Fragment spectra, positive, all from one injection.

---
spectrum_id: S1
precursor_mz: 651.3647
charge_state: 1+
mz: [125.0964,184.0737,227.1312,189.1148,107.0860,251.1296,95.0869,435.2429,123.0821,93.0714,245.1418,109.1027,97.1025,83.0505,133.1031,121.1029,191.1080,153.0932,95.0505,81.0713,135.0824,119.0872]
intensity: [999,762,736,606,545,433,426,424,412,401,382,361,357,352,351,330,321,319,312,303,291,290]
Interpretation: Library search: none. Formula: undetermined. Low-mass fragments fit 125.0964 C8H13O+, 107.0860 C8H11+. It comes off at 268 s.

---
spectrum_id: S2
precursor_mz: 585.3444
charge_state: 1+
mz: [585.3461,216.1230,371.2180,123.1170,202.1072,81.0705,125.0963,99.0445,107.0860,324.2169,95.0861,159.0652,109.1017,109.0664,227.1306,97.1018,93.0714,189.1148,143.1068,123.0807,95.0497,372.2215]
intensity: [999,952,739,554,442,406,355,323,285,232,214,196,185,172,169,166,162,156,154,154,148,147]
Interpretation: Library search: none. Formula: undetermined. Low-mass fragments fit 143.1068 C8H15O2+, 125.0963 C8H13O+, 123.1170 C9H15+, 123.0807 C8H11O+, 109.1017 C8H13+, 107.0860 C8H11+, 99.0445 C5H7O2+, 97.1018 C7H13+, 95.0861 C7H11+, 95.0497 C6H7O+, 81.0705 C6H9+. It comes off at 267 s.

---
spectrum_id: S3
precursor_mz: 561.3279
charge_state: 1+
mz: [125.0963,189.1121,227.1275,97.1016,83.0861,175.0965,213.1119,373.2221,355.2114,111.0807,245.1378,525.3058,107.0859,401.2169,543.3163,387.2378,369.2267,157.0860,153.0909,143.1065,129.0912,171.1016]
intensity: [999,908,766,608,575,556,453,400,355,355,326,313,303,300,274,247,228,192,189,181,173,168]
label: ["C8H13O+","C9H17O4+","C12H19O4+","C7H13+","C6H11+","C8H15O4+","C11H17O4+","C19H33O7+","C19H31O6+","C7H11O+","C12H21O5+","C28H45O9+","C8H11+","C20H33O8+","C28H47O10+","C20H35O7+","C20H33O6+","C8H13O3+","C9H13O2+","C8H15O2+","C7H13O2+","C9H15O3+"]
Interpretation: Best ion formula, uncertain: C28H49O11+. It comes off at 279 s.

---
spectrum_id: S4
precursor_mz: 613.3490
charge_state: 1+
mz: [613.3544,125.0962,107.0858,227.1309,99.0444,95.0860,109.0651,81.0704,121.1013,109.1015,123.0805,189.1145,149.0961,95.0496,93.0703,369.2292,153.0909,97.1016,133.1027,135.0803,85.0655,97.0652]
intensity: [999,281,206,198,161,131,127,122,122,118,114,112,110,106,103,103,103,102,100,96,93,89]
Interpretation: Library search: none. Candidate ion formulas, none certain: C34H49N2O8+ 0.14. Low-mass fragments fit 123.0805 C8H11O+, 121.1013 C9H13+, 109.1015 C8H13+, 109.0651 C7H9O+, 107.0858 C8H11+, 99.0444 C5H7O2+, 97.1016 C7H13+, 97.0652 C6H9O+, 95.0860 C7H11+, 95.0496 C6H7O+, 93.0703 C7H9+, 85.0655 C5H9O+, 81.0704 C6H9+. It comes off at 274 s.

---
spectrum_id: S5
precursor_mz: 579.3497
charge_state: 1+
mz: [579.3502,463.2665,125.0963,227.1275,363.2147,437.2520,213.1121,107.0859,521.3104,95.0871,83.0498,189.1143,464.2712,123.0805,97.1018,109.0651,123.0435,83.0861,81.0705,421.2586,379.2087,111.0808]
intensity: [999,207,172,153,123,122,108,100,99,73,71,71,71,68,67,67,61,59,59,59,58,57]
label: ["C32H51O9+ precursor",null,"C8H13O+","C12H19O4+",null,"C24H37O7+","C11H17O4+","C8H11+","C29H45O8+",null,"C5H7O+",null,null,"C8H11O+","C7H13+","C7H9O+","C7H7O2+","C6H11+","C6H9+","C24H37O6+",null,"C7H11O+"]
Interpretation: Best ion formula, uncertain: C32H51O9+. A better scan would help confirm this. Confidence 0.65. It comes off at 265 s.

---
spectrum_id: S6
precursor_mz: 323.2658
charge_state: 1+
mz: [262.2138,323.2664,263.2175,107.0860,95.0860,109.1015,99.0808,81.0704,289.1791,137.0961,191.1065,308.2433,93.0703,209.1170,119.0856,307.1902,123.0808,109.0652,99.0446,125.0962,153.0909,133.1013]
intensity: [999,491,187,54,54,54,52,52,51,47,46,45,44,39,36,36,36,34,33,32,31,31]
label: ["C15H29NNaO+","C17H36N2NaO2+ precursor",null,"C8H11+","C7H11+","C8H13+","C6H11O+","C6H9+",null,"C9H13O+",null,null,"C7H9+",null,null,null,null,null,null,null,null,null]
Interpretation: [M+Na]+ of C17H36N2O2; probably lauramidopropyl dimethylamine oxide, CCCCCCCCCCCC(=O)NCCC[N+](C)(C)[O-] or a near isomer. Likely class: Fatty Acyls. Another ion of the same compound would help confirm this. Confidence 0.71. It comes off at 271 s.

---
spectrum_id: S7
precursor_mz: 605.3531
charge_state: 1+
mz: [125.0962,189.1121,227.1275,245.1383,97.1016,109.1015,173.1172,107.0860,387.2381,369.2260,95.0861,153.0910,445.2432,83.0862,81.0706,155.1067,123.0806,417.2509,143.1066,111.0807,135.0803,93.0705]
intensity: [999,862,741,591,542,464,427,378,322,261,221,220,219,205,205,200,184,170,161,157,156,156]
label: ["C8H13O+","C9H17O4+","C12H19O4+","C12H21O5+","C7H13+","C8H13+","C9H17O3+","C8H11+","C20H35O7+","C20H33O6+","C7H11+","C9H13O2+","C22H37O9+","C6H11+","C6H9+","C9H15O2+","C8H11O+","C21H37O8+","C8H15O2+","C7H11O+","C9H11O+","C7H9+"]
Interpretation: Best ion formula, uncertain: C30H53O12+. Confidence 0.51. It comes off at 276 s.

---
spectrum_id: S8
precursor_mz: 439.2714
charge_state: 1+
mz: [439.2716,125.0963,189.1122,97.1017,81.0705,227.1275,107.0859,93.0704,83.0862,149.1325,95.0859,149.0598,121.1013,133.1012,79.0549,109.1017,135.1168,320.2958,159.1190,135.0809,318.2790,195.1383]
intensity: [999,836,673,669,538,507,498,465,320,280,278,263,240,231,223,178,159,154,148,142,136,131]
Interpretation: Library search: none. Candidate ion formulas, none certain: C21H43O7S+ 0.19. Low-mass fragments fit 149.1325 C11H17+, 135.1168 C10H15+, 135.0809 C9H11O+, 133.1012 C10H13+, 125.0963 C8H13O+, 121.1013 C9H13+, 109.1017 C8H13+, 107.0859 C8H11+, 97.1017 C7H13+, 95.0859 C7H11+, 93.0704 C7H9+, 83.0862 C6H11+, 81.0705 C6H9+, 79.0549 C6H7+. It comes off at 270 s.

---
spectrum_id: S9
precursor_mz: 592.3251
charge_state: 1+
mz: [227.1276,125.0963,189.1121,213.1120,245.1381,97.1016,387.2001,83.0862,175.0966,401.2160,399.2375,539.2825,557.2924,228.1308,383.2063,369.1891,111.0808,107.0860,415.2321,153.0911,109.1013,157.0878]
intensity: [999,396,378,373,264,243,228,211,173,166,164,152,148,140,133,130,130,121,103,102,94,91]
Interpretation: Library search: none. Formula: undetermined. Low-mass fragments fit 125.0963 C8H13O+, 111.0808 C7H11O+, 109.1013 C8H13+, 107.0860 C8H11+, 97.1016 C7H13+, 83.0862 C6H11+. It comes off at 275 s.

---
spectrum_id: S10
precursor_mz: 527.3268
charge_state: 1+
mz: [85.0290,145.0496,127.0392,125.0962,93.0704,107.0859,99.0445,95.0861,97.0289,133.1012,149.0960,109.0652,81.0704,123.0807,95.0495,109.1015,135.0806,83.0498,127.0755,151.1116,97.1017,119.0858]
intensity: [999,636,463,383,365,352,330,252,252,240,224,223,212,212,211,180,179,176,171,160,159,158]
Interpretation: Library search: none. Candidate ion formulas, none certain: C32H48O4P+ 0.08. Low-mass fragments fit 135.0806 C9H11O+, 133.1012 C10H13+, 127.0755 C7H11O2+, 127.0392 C6H7O3+, 125.0962 C8H13O+, 123.0807 C8H11O+, 119.0858 C9H11+, 109.1015 C8H13+, 109.0652 C7H9O+, 107.0859 C8H11+, 99.0445 C5H7O2+, 97.1017 C7H13+, 97.0289 C5H5O2+, 95.0861 C7H11+, 95.0495 C6H7O+, 93.0704 C7H9+, 85.0290 C4H5O2+, 83.0498 C5H7O+, 81.0704 C6H9+. It comes off at 266 s.

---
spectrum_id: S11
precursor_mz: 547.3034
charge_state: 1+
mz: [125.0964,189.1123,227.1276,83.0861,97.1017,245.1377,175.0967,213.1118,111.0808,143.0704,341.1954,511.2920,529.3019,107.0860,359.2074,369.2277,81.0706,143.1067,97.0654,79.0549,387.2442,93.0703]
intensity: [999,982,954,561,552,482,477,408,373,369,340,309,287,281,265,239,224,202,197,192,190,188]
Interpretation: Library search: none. Candidate ion formulas, none certain: C27H48O9P+ 0.29. Low-mass fragments fit 143.0704 C7H11O3+, 125.0964 C8H13O+, 111.0808 C7H11O+, 107.0860 C8H11+, 97.1017 C7H13+, 97.0654 C6H9O+, 93.0703 C7H9+, 83.0861 C6H11+, 81.0706 C6H9+, 79.0549 C6H7+. It comes off at 269 s.

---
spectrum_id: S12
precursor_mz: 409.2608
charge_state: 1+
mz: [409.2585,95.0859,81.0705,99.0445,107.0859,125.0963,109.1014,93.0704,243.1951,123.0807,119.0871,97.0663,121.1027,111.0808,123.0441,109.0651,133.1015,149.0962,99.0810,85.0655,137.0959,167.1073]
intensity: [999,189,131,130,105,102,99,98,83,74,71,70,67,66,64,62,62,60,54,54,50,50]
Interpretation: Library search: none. Candidate ion formulas, none certain: C20H41O6S+ 0.14. Low-mass fragments fit 133.1015 C10H13+, 125.0963 C8H13O+, 123.0807 C8H11O+, 111.0808 C7H11O+, 109.1014 C8H13+, 109.0651 C7H9O+, 107.0859 C8H11+, 99.0810 C6H11O+, 99.0445 C5H7O2+, 95.0859 C7H11+, 93.0704 C7H9+, 85.0655 C5H9O+, 81.0705 C6H9+. It comes off at 277 s.

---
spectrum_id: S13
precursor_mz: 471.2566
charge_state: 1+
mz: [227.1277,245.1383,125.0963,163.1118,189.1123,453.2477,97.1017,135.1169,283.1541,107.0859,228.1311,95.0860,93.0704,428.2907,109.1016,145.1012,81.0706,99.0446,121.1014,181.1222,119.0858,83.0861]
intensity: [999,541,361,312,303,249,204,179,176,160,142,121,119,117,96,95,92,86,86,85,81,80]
label: ["C12H19O4+","C12H21O5+","C8H13O+","C11H15O+","C9H17O4+","C24H37O8+","C7H13+","C10H15+","C15H23O5+","C8H11+",null,"C7H11+","C7H9+",null,"C8H13+","C11H13+","C6H9+","C5H7O2+","C9H13+","C11H17O2+","C9H11+","C6H11+"]
Interpretation: Ion C24H39O9+, likely [M+H]+ of C24H38O9; structure open. Confidence 0.83. It comes off at 264 s.

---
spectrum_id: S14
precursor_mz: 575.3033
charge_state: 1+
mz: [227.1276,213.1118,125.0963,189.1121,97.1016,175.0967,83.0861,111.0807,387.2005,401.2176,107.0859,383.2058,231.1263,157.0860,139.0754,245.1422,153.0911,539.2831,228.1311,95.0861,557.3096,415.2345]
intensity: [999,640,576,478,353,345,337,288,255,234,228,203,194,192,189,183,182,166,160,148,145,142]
label: ["C12H19O4+","C11H17O4+","C8H13O+","C9H17O4+","C7H13+","C8H15O4+","C6H11+","C7H11O+","C19H31O8+","C20H33O8+","C8H11+","C20H31O7+",null,"C8H13O3+","C8H11O2+",null,"C9H13O2+","C28H43O10+",null,"C7H11+",null,"C21H35O8+"]
Interpretation: Best ion formula, uncertain: C28H47O12+. It comes off at 275 s.

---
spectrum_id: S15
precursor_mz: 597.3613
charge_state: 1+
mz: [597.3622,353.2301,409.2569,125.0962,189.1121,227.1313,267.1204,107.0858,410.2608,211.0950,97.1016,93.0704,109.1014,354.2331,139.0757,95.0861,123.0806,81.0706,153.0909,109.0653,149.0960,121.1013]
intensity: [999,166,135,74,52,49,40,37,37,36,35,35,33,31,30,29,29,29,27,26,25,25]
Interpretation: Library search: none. Formula: undetermined. Low-mass fragments fit 125.0962 C8H13O+, 123.0806 C8H11O+, 121.1013 C9H13+, 109.1014 C8H13+, 109.0653 C7H9O+, 107.0858 C8H11+, 97.1016 C7H13+, 95.0861 C7H11+, 93.0704 C7H9+, 81.0706 C6H9+. It comes off at 269 s.

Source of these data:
Sample origin: Homo sapiens
Instrument: Q Exactive
Preparation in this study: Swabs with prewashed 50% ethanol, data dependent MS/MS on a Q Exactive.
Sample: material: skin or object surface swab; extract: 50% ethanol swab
Dataset: MS Group 4 Person 4.1 through 4.4
